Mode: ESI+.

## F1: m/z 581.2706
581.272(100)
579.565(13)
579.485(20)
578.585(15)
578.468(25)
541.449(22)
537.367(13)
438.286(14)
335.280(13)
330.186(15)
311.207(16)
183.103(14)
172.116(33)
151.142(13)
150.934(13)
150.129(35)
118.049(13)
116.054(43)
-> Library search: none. No formula scored well. Fragments with one fitting formula: 150.129 C10H16N+, 118.049 C4H8NO3+. Retention 14.1 min.

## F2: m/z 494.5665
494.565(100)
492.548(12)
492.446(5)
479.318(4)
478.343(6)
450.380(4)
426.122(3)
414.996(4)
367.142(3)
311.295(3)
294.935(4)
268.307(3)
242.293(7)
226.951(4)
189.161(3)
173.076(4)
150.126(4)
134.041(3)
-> Best ion formula, uncertain: C34H72N+. Retention 14.4 min.

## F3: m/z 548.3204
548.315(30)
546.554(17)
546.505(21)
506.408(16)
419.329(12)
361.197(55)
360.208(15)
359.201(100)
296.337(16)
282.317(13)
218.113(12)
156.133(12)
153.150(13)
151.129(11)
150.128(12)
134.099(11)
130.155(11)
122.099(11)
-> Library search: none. No formula scored well. Retention 14.4 min.

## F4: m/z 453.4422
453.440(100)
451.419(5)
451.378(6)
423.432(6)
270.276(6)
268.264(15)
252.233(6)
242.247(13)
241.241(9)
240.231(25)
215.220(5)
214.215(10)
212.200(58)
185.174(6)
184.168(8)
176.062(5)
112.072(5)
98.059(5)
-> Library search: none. Candidate ion formulas, none certain: C28H57N2O2+ 0.33. Retention 14.4 min.

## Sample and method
Source: Streptococcus sobrinus
Instrument: maXis
Material: biofilm extract
Title: LCMS data from oral isolates during in vitro metabolism of sugar and lactate
MassIVE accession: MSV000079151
